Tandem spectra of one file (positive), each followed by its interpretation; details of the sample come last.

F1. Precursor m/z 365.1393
[79.056, 30] = C6H7+
[81.072, 79]
[91.056, 72] = C7H7+
[95.089, 117]
[105.071, 57] = C8H9+
[107.087, 74] = C8H11+
[109.101, 46] = C8H13+
[117.071, 48] = C9H9+
[119.084, 42] = C9H11+
[121.104, 39]
[123.118, 40]
[129.073, 44]
[131.086, 125] = C10H11+
[133.103, 67] = C10H13+
[135.117, 78] = C10H15+
[143.088, 31]
[145.102, 206] = C11H13+
[147.118, 129] = C11H15+
[149.131, 31]
[157.102, 78] = C12H13+
[159.118, 192] = C12H15+
[161.135, 35]
[163.079, 28]
[173.132, 33]
[185.136, 29]
[199.149, 38]
[243.103, 72] = C15H15O3+ (C7H6O2 lost)
[365.139, 999] = precursor
Tentative composition C22H21O5+. Observed at 8.7 min.

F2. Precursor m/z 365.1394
[117.074, 28]
[119.091, 31]
[123.118, 45] = C9H15+
[131.086, 40] = C10H11+
[133.102, 54] = C10H13+
[135.116, 29]
[145.101, 131]
[147.118, 68] = C11H15+
[157.103, 43] = C12H13+
[159.120, 108]
[161.135, 34] = C12H17+
[243.101, 57]
[365.139, 999] = precursor
Tentative composition C20H22NaO5+. A better scan would help confirm this. Observed at 8.8 min.

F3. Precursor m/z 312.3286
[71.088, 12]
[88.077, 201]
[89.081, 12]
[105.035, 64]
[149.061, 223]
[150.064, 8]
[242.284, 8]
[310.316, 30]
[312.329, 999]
Ion formula C20H42NO+; adduct and structure open. A better scan would help confirm this. Observed at 8.9 min.

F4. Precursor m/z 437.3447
[95.087, 6] = C7H11+
[109.102, 8] = C8H13+
[121.104, 7]
[123.118, 10] = C9H15+
[133.104, 13]
[137.132, 8] = C10H17+
[149.095, 5] = C10H13O+
[159.119, 6] = C12H15+
[161.132, 8] = C12H17+
[173.134, 11] = C13H17+
[189.127, 7] = C13H17O+
[189.167, 8]
[191.181, 7] = C14H23+
[195.124, 5]
[199.151, 6]
[213.129, 6] = C15H17O+
[231.141, 8] = C15H19O2+
[235.168, 7] = C15H23O2+
[287.242, 10]
[419.334, 27] = C30H43O+ (H2O lost)
[420.345, 8]
[423.366, 6]
[435.386, 5]
[437.345, 999] = precursor
Tentative composition C30H45O2+. A better scan would help confirm this. Observed at 8.9 min.

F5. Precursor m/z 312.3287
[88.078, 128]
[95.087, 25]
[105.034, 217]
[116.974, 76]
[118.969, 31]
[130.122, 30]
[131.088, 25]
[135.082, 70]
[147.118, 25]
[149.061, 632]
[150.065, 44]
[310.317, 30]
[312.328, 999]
Tentative composition C20H42NO+. A better scan would help confirm this. Observed at 8.9 min.

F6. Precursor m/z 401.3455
[81.072, 88] = C6H9+
[93.073, 48]
[95.088, 179] = C7H11+
[107.086, 61] = C8H11+
[109.103, 70] = C8H13+
[121.103, 63] = C9H13+
[133.101, 58] = C10H13+
[135.117, 48] = C10H15+
[137.133, 45] = C10H17+
[145.103, 118] = C11H13+
[147.117, 73] = C11H15+
[149.134, 60] = C11H17+
[157.103, 61] = C12H13+
[159.118, 146] = C12H15+
[161.134, 56] = C12H17+
[163.114, 75] = C11H15O+
[173.132, 53] = C13H17+
[175.113, 191] = C12H15O+
[189.129, 48] = C13H17O+
[211.150, 54] = C16H19+ (C11H26O2 lost)
[213.167, 53] = C16H21+ (C11H24O2 lost)
[229.159, 52] = C16H21O+ (C11H24O lost)
[291.272, 111] = C20H35O+ (C7H10O lost)
[365.325, 173] = C27H41+ (2 H2O lost)
[383.337, 283]
[384.336, 92]
[399.310, 111]
[401.344, 999] = precursor
Tentative composition C27H45O2+. Observed at 8.9 min.
Ranked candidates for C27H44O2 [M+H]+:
- 7-Oxocholesterol, CC(C)CCCC(C)C1CCC2C3C(=O)C=C4CC(O)CCC4(C)C3CCC12C 0.22
- alfacalcidol, C=C1C(=CC=C2CCCC3(C)C2CCC3C(C)CCCC(C)C)CC(O)CC1O 0.05
- none of these 0.73

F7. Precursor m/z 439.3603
[109.104, 46]
[121.103, 39] = C9H13+
[122.108, 20]
[123.118, 26] = C9H15+
[133.099, 23]
[135.118, 46] = C10H15+
[137.098, 24] = C9H13O+
[137.133, 33] = C10H17+
[149.060, 25] = C9H9O2+
[149.096, 67] = C10H13O+
[151.114, 19]
[159.119, 32] = C12H15+
[163.113, 32] = C11H15O+
[177.127, 22] = C12H17O+
[187.149, 24] = C14H19+
[191.181, 27] = C14H23+
[203.186, 20]
[205.198, 20]
[207.174, 22] = C14H23O+
[215.183, 29] = C16H23+
[233.155, 43] = C15H21O2+
[233.192, 21] = C16H25O+
[269.231, 20]
[285.225, 18] = C20H29O+ (C10H18O lost)
[287.242, 51]
[301.215, 36] = C20H29O2+ (C10H18 lost)
[421.351, 38] = C30H45O+ (H2O lost)
[439.361, 999] = precursor
Tentative composition C30H47O2+. Observed at 9.1 min.

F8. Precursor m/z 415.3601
[81.072, 67] = C6H9+
[95.086, 100] = C7H11+
[105.073, 53]
[107.087, 47] = C8H11+
[109.101, 89] = C8H13+
[119.089, 53]
[121.102, 46] = C9H13+
[131.087, 70] = C10H11+
[133.100, 56] = C10H13+
[135.120, 56]
[137.133, 64] = C10H17+
[147.120, 104]
[149.133, 52] = C11H17+
[157.103, 122] = C12H13+
[159.116, 85] = C12H15+
[171.116, 50] = C13H15+
[173.100, 48]
[173.135, 66] = C13H17+
[175.115, 147]
[199.149, 47] = C15H19+
[201.129, 50] = C14H17O+
[271.206, 57] = C19H27O+ (C9H20O lost)
[317.283, 50] = C22H37O+ (C6H10O lost)
[379.341, 134] = C28H43+ (2 H2O lost)
[397.348, 294] = C28H45O+ (H2O lost)
[398.353, 59]
[413.327, 66]
[415.361, 999] = precursor
C28H47O2+; most likely C28H46O2 as [M+H]+. No structure assigned. Class: Steroids and steroid derivatives. Observed at 9.2 min.
Ranked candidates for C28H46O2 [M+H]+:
- CC(C)C(C)CCC(C)C1CCC2C3C(C=O)=C4CC(O)CCC4(C)C3CCC12C 0.17
- 7-Ketocampesterol, CC(C)C(C)CCC(C)C1CCC2C3C(=O)C=C4CC(O)CCC4(C)C3CCC12C 0.12
- CCC(CCCC1CCC2C3C(=O)C=C4CC(O)CCC4(C)C3CCC12C)C(C)C 0.03
- none of these 0.68

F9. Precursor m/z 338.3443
[69.072, 416] = C5H9+
[81.070, 324] = C6H9+
[83.087, 845] = C6H11+
[86.062, 243] = C4H8NO+
[93.071, 402] = C7H9+
[95.087, 755] = C7H11+
[97.066, 454] = C6H9O+
[97.102, 911] = C7H13+
[100.077, 624] = C5H10NO+
[107.087, 484] = C8H11+
[109.102, 451] = C8H13+
[111.082, 444] = C7H11O+
[111.118, 301] = C8H15+
[114.092, 661] = C6H12NO+
[121.102, 732] = C9H13+
[125.097, 442] = C8H13O+
[128.108, 505] = C7H14NO+
[135.117, 999] = C10H15+
[139.112, 412] = C9H15O+ (C13H29N lost)
[142.124, 412] = C8H16NO+ (C14H28 lost)
[149.134, 578] = C11H17+ (C11H27NO lost)
[156.139, 247] = C9H18NO+ (C13H26 lost)
[163.149, 291] = C12H19+ (C10H25NO lost)
[191.179, 194]
[296.330, 248] = C20H42N+ (C2H2O lost)
[303.308, 431] = C22H39+ (H2O + NH3 lost)
[321.316, 361] = C22H41O+ (NH3 lost)
[338.345, 957] = precursor
C22H44NO+; most likely C22H43NO as [M+H]+. No structure assigned. Observed at 9.2 min.

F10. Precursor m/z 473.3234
[81.069, 27]
[95.086, 35]
[105.034, 88]
[109.102, 23]
[149.061, 659]
[150.063, 58]
[163.153, 30]
[245.228, 34]
[249.069, 198]
[250.070, 28]
[305.131, 542] = C17H22O3P+ (C12H24 lost)
[306.136, 166]
[307.264, 322]
[308.268, 107]
[361.195, 999] = C21H30O3P+ (C8H16 lost)
[362.198, 272]
[417.259, 215] = C25H38O3P+ (C4H8 lost)
[418.258, 90]
[419.274, 23]
C29H46O3P+; most likely C29H45O3P as [M+H]+. No structure assigned. Class: Benzene and substituted derivatives. A better scan would help confirm this. Observed at 9.3 min.
Ranked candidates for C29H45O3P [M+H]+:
- CC(C)(C)c1ccc(OP(C)(=O)Oc2ccc(C(C)(C)C)cc2C(C)(C)C)c(C(C)(C)C)c1 0.22
- bis(2,4-ditert-butylphenyl) methyl phosphite, COP(Oc1ccc(C(C)(C)C)cc1C(C)(C)C)Oc1ccc(C(C)(C)C)cc1C(C)(C)C 0.12
- Cc1cc(C(C)(C)C)c(OP(O)Oc2ccc(C(C)(C)C)cc2C(C)(C)C)c(C(C)(C)C)c1 0.10
- none of these 0.56

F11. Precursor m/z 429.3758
[81.072, 36] = C6H9+
[95.087, 72] = C7H11+
[107.086, 46] = C8H11+
[109.102, 49] = C8H13+
[119.086, 28] = C9H11+
[123.118, 42] = C9H15+
[131.086, 35] = C10H11+
[133.102, 41] = C10H13+
[135.118, 57] = C10H15+
[137.133, 30] = C10H17+
[145.102, 57] = C11H13+
[147.117, 57] = C11H15+
[149.098, 31] = C10H13O+
[149.134, 33] = C11H17+
[157.102, 77] = C12H13+
[159.118, 84] = C12H15+
[161.097, 55] = C11H13O+
[161.135, 34] = C12H17+
[163.113, 52] = C11H15O+
[173.134, 48] = C13H17+
[175.113, 142] = C12H15O+
[229.158, 42] = C16H21O+
[253.197, 38]
[271.206, 40] = C19H27O+ (C10H22O lost)
[393.354, 93] = C29H45+ (2 H2O lost)
[411.365, 215] = C29H47O+ (H2O lost)
[412.368, 76]
[429.376, 999] = precursor
[M+H]+ of C29H48O2; a weak lead is CCC(CCC(C)C1CCC2C3C(=O)C=C4CC(O)CCC4(C)C3CCC12C)C(C)C or something close to it. Class: Steroids and steroid derivatives. Observed at 9.4 min.
Ranked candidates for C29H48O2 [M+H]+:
- CCC(CCC(C)C1CCC2C3C(=O)C=C4CC(O)CCC4(C)C3CCC12C)C(C)C 0.35
- CCC(CCC(C)C1CCC2C3C(C=O)=C4CC(O)CCC4(C)C3CCC12C)C(C)C 0.07
- Stigmastane-3,6-dione, CCC(CCC(C)C1CCC2C3CC(=O)C4CC(=O)CCC4(C)C3CCC12C)C(C)C 0.05
- none of these 0.53

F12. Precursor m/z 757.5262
[99.081, 20] = C6H11O+
[117.092, 47] = C6H13O2+
[157.105, 30]
[175.134, 48] = C9H19O3+
[184.074, 465]
[185.078, 26]
[186.125, 36] = C11H17NNa+
[215.150, 13]
[233.178, 17]
[255.159, 10]
[313.202, 16]
[371.245, 14]
[389.252, 34]
[390.256, 10]
[447.297, 51]
[448.295, 13]
[505.340, 39]
[506.343, 14]
[563.376, 37]
[564.383, 11]
[621.425, 26]
[622.427, 18]
[679.465, 28]
[680.474, 14]
[737.510, 33]
[754.545, 15]
[755.566, 24]
[757.526, 999] = precursor
Tentative composition C42H75N2NaO6P+. Another ion of the same compound would help confirm this. Observed at 9.4 min.

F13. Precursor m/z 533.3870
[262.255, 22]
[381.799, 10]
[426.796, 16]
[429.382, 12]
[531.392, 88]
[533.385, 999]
Tentative composition C30H54NaO6+. Another ion of the same compound would help confirm this. Observed at 9.5 min.

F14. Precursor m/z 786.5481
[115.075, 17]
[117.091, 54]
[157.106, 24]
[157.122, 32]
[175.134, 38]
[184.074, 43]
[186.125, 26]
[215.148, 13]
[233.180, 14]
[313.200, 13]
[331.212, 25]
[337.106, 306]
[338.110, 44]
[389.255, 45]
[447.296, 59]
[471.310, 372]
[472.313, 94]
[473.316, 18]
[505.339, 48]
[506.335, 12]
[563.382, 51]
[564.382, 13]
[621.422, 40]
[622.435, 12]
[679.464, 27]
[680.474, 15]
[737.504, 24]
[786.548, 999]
Tentative composition C44H78NNaO7P+. Another ion of the same compound would help confirm this. Observed at 9.6 min.

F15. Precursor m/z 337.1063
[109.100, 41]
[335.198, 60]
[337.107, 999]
Tentative composition C18H18NaO5+. A better scan would help confirm this. Observed at 9.6 min.

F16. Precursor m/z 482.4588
[224.240, 38]
[236.237, 305] = C16H30N+
[237.244, 34]
[252.268, 65] = C17H34N+
[253.276, 29]
[254.245, 26]
[264.270, 999] = C18H34N+
[265.273, 213]
[282.279, 178] = C18H36NO+
[283.282, 33]
[480.555, 369]
Likely the lipid Cer 30:1;O2 (C30H59NO3, [M+H]+). Observed at 9.7 min.

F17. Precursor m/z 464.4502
[236.239, 439] = C16H30N+
[242.283, 262] = C16H36N+
[252.269, 254] = C17H34N+
[264.271, 999] = C18H34N+
[282.278, 439] = C18H36NO+ (C12H22O lost)
Tentatively the lipid Cer 30:1;O2 (C30H59NO3, [M+H-H2O]+). Observed at 9.7 min.

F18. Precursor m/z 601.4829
[317.170, 50] = C17H26NaO4+
[319.229, 125]
[320.230, 45]
[321.244, 174]
[323.254, 63] = C18H36NaO3+
[339.296, 35]
[598.454, 69]
[599.465, 171]
[601.483, 999] = precursor
C36H66NaO5+; most likely C36H66O5 as [M+Na]+. No structure assigned. Observed at 9.9 min.
Ranked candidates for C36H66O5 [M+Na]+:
- CCCCCCC(O)CC=CCCCCCCCC(=O)OC(=O)CCCCCCCC=CCC(O)CCCCCC 0.13
- CCCCCCC(CC=CCCCCCCCC(=O)O)OC(CC=CCCCCCCCC(=O)O)CCCCCC 0.12
- CCCCCCC(O)CC=CCCCCCCCC(=O)OC(CC=CCCCCCCCC(=O)O)CCCCCC 0.07
- CCCCCC=CCC(CCCCCCCCC(=O)O)OC(CC=CCCCCC)CCCCCCCCC(=O)O 0.07
- CCCCCC=CCCC(CCCCCCCC(=O)O)OC(CCC=CCCCCC)CCCCCCCC(=O)O 0.05
- none of these 0.56

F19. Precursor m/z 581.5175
[83.087, 309] = C6H11+
[95.085, 315] = C7H11+
[97.103, 349] = C7H13+
[109.103, 280] = C8H13+
[111.117, 330] = C8H15+
[121.102, 229] = C9H13+
[123.117, 463] = C9H15+
[133.101, 253] = C10H13+
[135.117, 281] = C10H15+
[137.133, 357] = C10H17+
[147.117, 239] = C11H15+
[149.134, 430] = C11H17+
[151.114, 228] = C10H15O+
[151.150, 291] = C11H19+
[153.127, 391] = C10H17O+
[163.149, 534] = C12H19+
[167.142, 284] = C11H19O+
[175.149, 234] = C13H19+
[179.143, 230] = C12H19O+
[181.159, 316] = C12H21O+
[193.159, 242] = C13H21O+
[207.175, 273] = C14H23O+
[245.226, 691] = C18H29+
[247.243, 568] = C18H31+
[263.237, 868] = C18H31O+
[265.254, 999] = C18H33O+
[266.257, 309]
[283.263, 449] = C18H35O2+
Tentative composition C36H69O5+. Observed at 10.1 min.
Ranked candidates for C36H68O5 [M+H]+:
- 12-(12-hydroxyoctadecanoyloxy)octadec-9-enoic acid, CCCCCCC(O)CCCCCCCCCCC(=O)OC(CC=CCCCCCCCC(=O)O)CCCCCC 0.16
- [(Z,12R)-12-hydroxyoctadec-9-enoyl] 12-hydroxyoctadecanoate, CCCCCCC(O)CC=CCCCCCCCC(=O)OC(=O)CCCCCCCCCCC(O)CCCCCC 0.07
- none of these 0.77

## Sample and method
Sample origin: Homo sapiens
Instrument: maXis
Preparation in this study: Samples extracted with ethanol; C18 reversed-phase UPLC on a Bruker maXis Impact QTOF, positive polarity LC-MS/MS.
Clinical group: healthy late preterm infant
Method: C18 RP-UPLC maXis Impact positive mode
Material: feces
Tags: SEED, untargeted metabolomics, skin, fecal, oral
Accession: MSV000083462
